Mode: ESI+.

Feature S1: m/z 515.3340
• 195.033 → 4,
• 389.314 → 3,
• 453.335 → 20 (C28H46NaO3+ (loss of CH2O3)),
• 455.307 → 6,
• 471.317 → 2,
• 471.347 → 33 (C28H48NaO4+ (loss of CO2)),
• 515.331 → 100 (C29H48NaO6+ (precursor))
Annotation: Tentative composition C29H48NaO6+. (p = 0.62). tR 3.5 min.

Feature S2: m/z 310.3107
• 55.058 → 2,
• 57.074 → 2,
• 69.072 → 4,
• 81.073 → 2,
• 83.087 → 4,
• 95.086 → 2 (C7H11+),
• 97.102 → 3 (C7H13+),
• 109.101 → 1 (C8H13+),
• 111.117 → 2 (C8H15+),
• 114.091 → 2 (C6H12NO+),
• 121.101 → 2 (C9H13+),
• 125.096 → 1 (C8H13O+),
• 135.117 → 4 (C10H15+),
• 149.133 → 3 (C11H17+),
• 163.147 → 2 (C12H19+),
• 275.273 → 10 (C20H35+ (loss of H2O + NH3)),
• 293.284 → 14 (C20H37O+ (loss of NH3)),
• 310.310 → 100 (C20H40NO+ (precursor))
Annotation: Tentatively the lipid FA 20:1 amide (C20H39NO, [M+H]+). (p = 0.59). tR 3.5 min.

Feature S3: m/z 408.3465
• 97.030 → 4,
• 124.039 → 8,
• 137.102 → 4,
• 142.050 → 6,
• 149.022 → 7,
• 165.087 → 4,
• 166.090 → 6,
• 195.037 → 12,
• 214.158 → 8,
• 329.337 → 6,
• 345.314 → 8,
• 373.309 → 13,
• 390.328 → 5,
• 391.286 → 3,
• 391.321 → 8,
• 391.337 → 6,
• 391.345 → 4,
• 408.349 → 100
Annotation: Tentative composition C25H46NO3+. tR 3.6 min.

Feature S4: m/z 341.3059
• 57.074 → 2,
• 69.083 → 3,
• 81.074 → 2,
• 83.086 → 3 (C6H11+),
• 85.104 → 1,
• 95.085 → 1 (C7H11+),
• 97.098 → 6,
• 123.116 → 4 (C9H15+),
• 137.130 → 1,
• 181.064 → 3,
• 247.242 → 8 (C18H31+ (loss of C3H10O3)),
• 265.253 → 5 (C18H33O+ (loss of C3H8O2)),
• 267.271 → 8 (C18H35O+ (loss of C3H6O2)),
• 341.307 → 100 (C21H41O3+ (precursor))
Annotation: C21H41O3+; most likely C21H40O3 as [M+H]+. No structure assigned. (p = 0.83). tR 3.7 min.

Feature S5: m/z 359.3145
• 55.060 → 4,
• 67.057 → 5,
• 95.085 → 13 (C7H11+),
• 267.265 → 13,
• 267.280 → 5,
• 341.307 → 100 (C21H41O3+ (loss of H2O)),
• 359.314 → 56 (C21H43O4+ (precursor))
Annotation: Likely the lipid MG 18:0 (C21H42O4, [M+H]+). (p = 0.73). tR 3.7 min.

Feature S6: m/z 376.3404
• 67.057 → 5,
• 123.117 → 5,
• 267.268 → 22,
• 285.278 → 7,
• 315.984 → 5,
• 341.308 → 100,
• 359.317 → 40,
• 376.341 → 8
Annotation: Tentative composition C21H46NO4+. This ion alone may not settle the call. tR 3.7 min.

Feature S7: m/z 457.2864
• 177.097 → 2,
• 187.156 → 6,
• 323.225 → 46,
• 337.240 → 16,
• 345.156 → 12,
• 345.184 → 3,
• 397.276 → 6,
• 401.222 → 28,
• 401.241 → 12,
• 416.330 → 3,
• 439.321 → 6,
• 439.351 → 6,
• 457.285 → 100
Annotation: Tentative composition C28H42O3P+. A better scan would help confirm this. tR 3.7 min.

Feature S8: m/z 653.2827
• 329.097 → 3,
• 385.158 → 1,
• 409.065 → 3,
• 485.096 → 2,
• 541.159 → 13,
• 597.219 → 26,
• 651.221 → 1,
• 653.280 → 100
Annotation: Neutral losses: C4H8 to 597.219. Formula candidates: C36H40F3N2O6+, score 0.41. tR 3.7 min.

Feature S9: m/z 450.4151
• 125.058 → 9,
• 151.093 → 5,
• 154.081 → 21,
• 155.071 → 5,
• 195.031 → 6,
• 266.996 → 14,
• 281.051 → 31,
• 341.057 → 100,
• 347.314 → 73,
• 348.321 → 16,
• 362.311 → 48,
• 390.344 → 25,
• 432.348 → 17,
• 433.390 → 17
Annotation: Neutral losses: NH3 to 433.390. By mass alone: 155.071 C8H11O3+. tR 3.8 min.

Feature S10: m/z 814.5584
• 184.073 → 15 (C5H15NO4P+),
• 341.304 → 1 (C21H41O3+),
• 637.483 → 1,
• 655.486 → 1 (C41H68O4P+),
• 673.507 → 3,
• 796.547 → 12 (C44H79NO9P+ (loss of H2O)),
• 812.013 → 1,
• 814.559 → 100 (C44H81NO10P+ (precursor))
Annotation: Tentative composition C44H81NO10P+. Class: Glycerophospholipids. (p = 0.83). tR 3.8 min.

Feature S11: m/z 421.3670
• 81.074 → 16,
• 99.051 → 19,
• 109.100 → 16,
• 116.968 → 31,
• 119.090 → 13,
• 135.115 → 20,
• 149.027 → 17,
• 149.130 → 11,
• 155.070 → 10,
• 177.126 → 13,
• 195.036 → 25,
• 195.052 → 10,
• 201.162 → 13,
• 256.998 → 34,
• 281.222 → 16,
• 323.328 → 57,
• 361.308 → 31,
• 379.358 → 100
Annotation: Tentative composition C27H49O3+. tR 3.8 min.

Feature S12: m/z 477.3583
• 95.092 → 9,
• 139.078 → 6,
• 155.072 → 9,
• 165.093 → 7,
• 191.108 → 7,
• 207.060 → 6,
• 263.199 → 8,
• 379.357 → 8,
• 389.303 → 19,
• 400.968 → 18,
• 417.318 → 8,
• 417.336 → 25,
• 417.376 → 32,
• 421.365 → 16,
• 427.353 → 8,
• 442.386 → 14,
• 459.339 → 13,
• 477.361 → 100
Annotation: Tentative composition C29H49O5+. tR 3.9 min.

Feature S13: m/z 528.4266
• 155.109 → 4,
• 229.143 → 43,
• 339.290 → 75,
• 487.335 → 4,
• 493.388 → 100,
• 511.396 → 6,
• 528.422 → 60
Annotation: Neutral losses: H2O + NH3 to 493.388. Formula candidates: C30H58NO6+, score 0.77. If C30H58NO6+: main product ions: 493.388 C30H53O5+, 339.290 C21H39O3+, 229.143 C12H21O4+. tR 3.9 min.

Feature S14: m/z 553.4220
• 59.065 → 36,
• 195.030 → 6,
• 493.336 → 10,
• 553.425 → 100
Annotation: Tentative composition C31H57N2O6+. This ion alone may not settle the call. tR 3.9 min.

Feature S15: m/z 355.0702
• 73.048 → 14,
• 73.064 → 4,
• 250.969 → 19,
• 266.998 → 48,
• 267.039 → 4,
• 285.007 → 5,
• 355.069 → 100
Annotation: Likely siloxane background ion. (p = 0.95). tR 3.9 min.

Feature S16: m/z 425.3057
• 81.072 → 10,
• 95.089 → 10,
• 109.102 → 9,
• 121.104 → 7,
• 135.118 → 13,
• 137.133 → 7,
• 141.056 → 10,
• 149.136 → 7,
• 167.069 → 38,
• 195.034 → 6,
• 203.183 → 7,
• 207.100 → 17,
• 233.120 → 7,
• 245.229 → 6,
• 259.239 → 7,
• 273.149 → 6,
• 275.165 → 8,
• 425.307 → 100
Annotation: Ion formula C28H41O3+; adduct and structure open. A better scan would help confirm this. tR 3.9 min.

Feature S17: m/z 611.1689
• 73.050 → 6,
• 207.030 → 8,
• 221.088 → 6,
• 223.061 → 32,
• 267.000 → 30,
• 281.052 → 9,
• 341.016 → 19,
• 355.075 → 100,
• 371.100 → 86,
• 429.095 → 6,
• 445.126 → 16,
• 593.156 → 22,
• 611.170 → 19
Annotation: Likely siloxane background ion. (p = 0.95). tR 3.9 min.

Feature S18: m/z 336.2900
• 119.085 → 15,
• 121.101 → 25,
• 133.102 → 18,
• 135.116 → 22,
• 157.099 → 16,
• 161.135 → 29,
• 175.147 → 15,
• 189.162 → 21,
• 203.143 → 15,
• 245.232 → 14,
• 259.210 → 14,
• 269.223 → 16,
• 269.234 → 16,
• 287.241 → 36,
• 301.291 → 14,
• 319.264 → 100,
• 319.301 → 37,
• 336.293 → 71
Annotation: Neutral losses: NH3 to 319.264. By mass alone: 133.102 C10H13+, 121.101 C9H13+. tR 3.9 min.

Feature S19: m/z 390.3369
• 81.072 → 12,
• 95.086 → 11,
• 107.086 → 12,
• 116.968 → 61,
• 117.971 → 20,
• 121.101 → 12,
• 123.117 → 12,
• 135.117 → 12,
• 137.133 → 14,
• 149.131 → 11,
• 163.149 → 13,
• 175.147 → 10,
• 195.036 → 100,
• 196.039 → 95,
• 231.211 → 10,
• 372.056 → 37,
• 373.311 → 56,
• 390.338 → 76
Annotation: Tentative composition C25H44NO2+. tR 3.9 min.

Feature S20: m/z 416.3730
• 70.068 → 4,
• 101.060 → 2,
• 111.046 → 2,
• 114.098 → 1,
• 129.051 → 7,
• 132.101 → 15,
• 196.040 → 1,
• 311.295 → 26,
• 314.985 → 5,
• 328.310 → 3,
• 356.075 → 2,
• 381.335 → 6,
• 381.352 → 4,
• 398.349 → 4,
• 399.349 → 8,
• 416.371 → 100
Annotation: Neutral losses: NH3 to 399.349, H2O + NH3 to 381.335. Formula candidates: C24H50NO4+, score 0.83. If C24H50NO4+: main product ions: 399.349 C24H47O4+, 381.335 C24H45O3+, 311.295 C20H39O2+, 101.060 C5H9O2+. tR 3.9 min.

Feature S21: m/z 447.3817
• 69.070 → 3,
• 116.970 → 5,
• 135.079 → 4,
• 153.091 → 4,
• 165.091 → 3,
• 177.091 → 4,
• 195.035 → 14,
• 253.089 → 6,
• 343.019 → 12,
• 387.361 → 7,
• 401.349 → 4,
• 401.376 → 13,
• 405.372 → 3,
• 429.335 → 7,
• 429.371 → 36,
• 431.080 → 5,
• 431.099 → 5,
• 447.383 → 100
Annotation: Tentative composition C29H51O3+. tR 3.9 min.

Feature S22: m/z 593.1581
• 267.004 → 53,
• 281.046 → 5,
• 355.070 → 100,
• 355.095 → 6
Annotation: Likely siloxane background ion. A better scan would help confirm this. (p = 0.93). tR 4.0 min.

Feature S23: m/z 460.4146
• 109.102 → 14 (C8H13+),
• 119.085 → 12 (C9H11+),
• 121.101 → 14 (C9H13+),
• 133.100 → 20 (C10H13+),
• 135.119 → 22,
• 137.132 → 12 (C10H17+),
• 147.118 → 9 (C11H15+),
• 177.091 → 15 (C11H13O2+),
• 187.149 → 10 (C14H19+),
• 189.165 → 14 (C14H21+),
• 227.184 → 10,
• 231.210 → 11 (C17H27+),
• 275.239 → 9 (C19H31O+),
• 407.369 → 31 (C30H47+ (loss of 2 H2O + NH3)),
• 418.369 → 28 (C27H48NO2+ (loss of C3H6)),
• 425.375 → 100,
• 442.340 → 25,
• 460.421 → 12 (C30H54NO2+ (precursor))
Annotation: Ion formula C30H54NO2+; adduct and structure open. (p = 1.00). tR 4.0 min.

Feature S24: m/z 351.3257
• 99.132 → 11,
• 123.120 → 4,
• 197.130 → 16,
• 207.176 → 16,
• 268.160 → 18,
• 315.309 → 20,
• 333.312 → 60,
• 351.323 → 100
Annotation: Ion formula C23H43O2+; adduct and structure open. A better scan would help confirm this. tR 4.0 min.

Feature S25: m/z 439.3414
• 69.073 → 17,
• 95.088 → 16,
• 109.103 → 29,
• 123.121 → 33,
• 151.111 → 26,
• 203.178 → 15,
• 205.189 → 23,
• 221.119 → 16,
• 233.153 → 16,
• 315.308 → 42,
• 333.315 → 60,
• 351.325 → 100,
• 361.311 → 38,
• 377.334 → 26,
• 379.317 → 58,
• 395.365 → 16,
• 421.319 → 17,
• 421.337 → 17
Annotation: Unassigned. tR 4.0 min.

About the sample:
Sample origin: Rattus norvegicus
Sample metadata: method: QTOF positive mode; material: mammary gland fat pad
Data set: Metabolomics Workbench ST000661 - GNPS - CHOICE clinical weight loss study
